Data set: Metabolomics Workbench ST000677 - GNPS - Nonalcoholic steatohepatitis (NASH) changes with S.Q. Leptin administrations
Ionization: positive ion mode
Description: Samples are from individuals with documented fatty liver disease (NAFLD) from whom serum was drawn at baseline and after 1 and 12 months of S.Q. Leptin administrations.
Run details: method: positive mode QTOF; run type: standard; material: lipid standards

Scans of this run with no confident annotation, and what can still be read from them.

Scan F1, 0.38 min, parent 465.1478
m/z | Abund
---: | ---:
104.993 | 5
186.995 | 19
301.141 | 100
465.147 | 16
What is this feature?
Tentative formulas, best first: C16H30KN2O11+ (score 0.20, explains 95%); C25H25N2O5S+ (score 0.11, explains 88%).

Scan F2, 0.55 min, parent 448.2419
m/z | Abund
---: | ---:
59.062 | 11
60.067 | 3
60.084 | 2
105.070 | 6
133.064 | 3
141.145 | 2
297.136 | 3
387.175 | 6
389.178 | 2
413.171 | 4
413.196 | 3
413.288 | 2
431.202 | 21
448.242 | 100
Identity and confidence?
Low-mass fragments fit 105.070 C8H9+.

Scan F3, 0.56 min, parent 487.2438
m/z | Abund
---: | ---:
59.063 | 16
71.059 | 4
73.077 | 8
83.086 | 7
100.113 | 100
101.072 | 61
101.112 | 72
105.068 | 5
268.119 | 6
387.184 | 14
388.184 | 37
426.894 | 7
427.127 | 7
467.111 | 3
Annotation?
Low-mass fragments fit 101.072 C4H9N2O+, 100.113 C6H14N+, 83.086 C6H11+, 73.077 C3H9N2+.

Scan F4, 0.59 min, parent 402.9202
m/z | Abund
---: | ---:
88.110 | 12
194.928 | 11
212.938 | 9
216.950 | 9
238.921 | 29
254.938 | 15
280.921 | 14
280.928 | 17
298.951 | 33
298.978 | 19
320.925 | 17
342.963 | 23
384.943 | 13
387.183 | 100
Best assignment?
Reads as inorganic or metal-containing ion.

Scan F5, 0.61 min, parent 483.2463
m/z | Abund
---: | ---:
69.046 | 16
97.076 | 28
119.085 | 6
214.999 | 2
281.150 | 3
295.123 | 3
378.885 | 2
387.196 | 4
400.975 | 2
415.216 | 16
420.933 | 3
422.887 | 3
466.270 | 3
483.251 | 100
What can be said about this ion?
Low-mass fragments fit 119.085 C9H11+, 97.076 C5H9N2+.

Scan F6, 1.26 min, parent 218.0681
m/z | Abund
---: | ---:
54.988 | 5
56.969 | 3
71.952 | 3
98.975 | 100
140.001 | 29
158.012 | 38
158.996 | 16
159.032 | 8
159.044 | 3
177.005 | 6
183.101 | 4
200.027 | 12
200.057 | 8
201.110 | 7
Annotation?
Likely calcium adduct ion: CaC7H16NO4+.

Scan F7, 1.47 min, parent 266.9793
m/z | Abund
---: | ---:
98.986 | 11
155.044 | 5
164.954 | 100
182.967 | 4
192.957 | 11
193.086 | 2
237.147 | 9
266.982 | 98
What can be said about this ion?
Reads as inorganic or metal-containing ion.

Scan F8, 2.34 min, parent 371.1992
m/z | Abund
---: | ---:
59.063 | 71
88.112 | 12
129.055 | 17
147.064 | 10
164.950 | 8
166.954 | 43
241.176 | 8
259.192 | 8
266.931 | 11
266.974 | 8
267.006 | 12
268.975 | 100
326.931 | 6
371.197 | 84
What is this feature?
Low-mass fragments fit 129.055 C6H9O3+, 88.112 C5H14N+.

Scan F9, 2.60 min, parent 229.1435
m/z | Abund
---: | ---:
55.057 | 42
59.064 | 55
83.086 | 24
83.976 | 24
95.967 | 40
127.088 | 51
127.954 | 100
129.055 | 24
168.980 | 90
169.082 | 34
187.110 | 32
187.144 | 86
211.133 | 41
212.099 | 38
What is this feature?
Mass differences fit H2O to 211.133, C6H10O4 to 83.086. Low-mass fragments fit 129.055 C6H9O3+, 83.086 C6H11+.

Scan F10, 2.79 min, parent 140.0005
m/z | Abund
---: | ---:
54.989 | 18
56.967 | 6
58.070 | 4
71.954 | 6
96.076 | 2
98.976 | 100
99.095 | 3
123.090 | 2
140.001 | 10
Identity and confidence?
Reads as inorganic or metal-containing ion.

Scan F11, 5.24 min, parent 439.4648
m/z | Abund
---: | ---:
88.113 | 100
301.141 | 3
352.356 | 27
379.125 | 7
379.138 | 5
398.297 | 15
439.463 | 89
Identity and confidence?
Best ion formula, uncertain: C28H59N2O+. A better scan would help confirm this.

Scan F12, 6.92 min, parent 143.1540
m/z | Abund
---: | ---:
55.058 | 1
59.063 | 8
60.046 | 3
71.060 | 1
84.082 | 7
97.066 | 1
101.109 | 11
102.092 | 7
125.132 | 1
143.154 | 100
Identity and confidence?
Best ion formula, uncertain: C8H19N2+. This spectrum alone may not be enough to confirm it.

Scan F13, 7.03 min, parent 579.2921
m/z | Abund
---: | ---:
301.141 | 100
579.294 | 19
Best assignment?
Best ion formula, uncertain: C32H44NaO8+.

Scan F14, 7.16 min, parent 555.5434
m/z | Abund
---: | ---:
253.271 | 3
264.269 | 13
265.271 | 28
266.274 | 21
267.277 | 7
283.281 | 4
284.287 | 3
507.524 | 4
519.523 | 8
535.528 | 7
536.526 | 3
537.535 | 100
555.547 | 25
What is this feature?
Tentative formulas, best first: C34H71N2O3+ (score 0.65, explains 43%). Top candidate: [M+H]+ of C34H70N2O3. If C34H71N2O3+: main product ions: 537.535 C34H69N2O2+, 519.523 C34H67N2O+, 264.269 C18H34N+.

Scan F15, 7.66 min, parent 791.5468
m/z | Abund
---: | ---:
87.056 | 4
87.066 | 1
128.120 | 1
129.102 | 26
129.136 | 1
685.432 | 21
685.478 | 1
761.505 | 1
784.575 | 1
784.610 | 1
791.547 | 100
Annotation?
Low-mass fragments fit 129.102 C6H13N2O+, 87.056 C3H7N2O+.

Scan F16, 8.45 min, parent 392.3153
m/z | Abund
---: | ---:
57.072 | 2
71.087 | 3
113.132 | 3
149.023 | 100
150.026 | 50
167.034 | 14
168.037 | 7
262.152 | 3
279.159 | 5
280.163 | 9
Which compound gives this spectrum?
Best ion formula, uncertain: C24H42NO3+. This spectrum alone may not be enough to confirm it.
Peak formulas, by exact mass: m/z 149.023 C8H5O3+

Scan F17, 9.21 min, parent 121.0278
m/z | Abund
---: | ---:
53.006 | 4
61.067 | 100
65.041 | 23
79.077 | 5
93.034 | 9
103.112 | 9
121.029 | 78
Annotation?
C7H5O2+; most likely C7H4O2 as [M+H]+. No structure assigned. Some main peaks are unassigned, so the spectrum may be mixed.

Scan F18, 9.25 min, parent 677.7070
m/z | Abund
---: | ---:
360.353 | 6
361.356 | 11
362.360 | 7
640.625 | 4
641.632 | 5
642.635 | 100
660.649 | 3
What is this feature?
Reads as inorganic or metal-containing ion.

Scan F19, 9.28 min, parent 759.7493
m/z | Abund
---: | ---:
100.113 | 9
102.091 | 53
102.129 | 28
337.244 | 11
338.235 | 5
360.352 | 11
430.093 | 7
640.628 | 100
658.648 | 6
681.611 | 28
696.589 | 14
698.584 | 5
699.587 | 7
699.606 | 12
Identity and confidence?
Low-mass fragments fit 102.129 C6H16N+, 102.091 C5H12NO+.

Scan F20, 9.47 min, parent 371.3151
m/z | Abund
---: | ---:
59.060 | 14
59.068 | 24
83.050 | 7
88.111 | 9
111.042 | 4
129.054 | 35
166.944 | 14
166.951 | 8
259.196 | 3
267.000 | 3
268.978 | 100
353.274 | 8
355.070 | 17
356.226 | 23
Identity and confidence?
Best ion formula, uncertain: C22H43O4+. This spectrum alone may not be enough to confirm it.

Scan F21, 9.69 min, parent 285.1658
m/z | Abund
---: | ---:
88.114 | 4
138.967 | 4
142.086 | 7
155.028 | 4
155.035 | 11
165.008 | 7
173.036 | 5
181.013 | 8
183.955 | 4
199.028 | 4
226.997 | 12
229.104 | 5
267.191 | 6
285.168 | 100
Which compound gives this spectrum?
Mass differences fit C4H8 to 229.104.

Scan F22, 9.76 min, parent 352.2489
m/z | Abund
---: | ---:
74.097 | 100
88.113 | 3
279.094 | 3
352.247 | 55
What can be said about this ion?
Ion formula C20H34NO4+; adduct and structure open. A better scan would help confirm this.

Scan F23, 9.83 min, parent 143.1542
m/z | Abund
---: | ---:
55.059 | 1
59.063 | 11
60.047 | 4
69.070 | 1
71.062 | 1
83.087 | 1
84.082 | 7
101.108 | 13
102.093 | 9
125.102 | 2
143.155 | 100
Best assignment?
Best ion formula, uncertain: C8H19N2+. Another ion of the same compound would help confirm this.

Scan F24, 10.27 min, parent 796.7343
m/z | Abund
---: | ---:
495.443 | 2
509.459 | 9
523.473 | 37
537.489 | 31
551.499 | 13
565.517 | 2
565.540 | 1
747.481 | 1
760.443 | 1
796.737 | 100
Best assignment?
Best ion formula, uncertain: C49H98NO6+.
Peak formulas, by exact mass: m/z 509.459 C32H61O4+ | m/z 523.473 C33H63O4+ | m/z 537.489 C34H65O4+ | m/z 565.517 C36H69O4+ | m/z 796.737 C49H98NO6+ (precursor)

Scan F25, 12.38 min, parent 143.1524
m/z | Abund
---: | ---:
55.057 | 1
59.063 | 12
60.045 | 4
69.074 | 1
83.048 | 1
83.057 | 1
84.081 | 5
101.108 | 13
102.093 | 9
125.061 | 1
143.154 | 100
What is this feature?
Not annotated.

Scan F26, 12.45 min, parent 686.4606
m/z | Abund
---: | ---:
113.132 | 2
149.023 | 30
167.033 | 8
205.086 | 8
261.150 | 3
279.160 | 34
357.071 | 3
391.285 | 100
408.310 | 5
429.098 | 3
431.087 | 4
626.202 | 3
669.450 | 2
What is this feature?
Tentative formulas, best first: C40H64NO8+ (score 0.16, explains 79%).
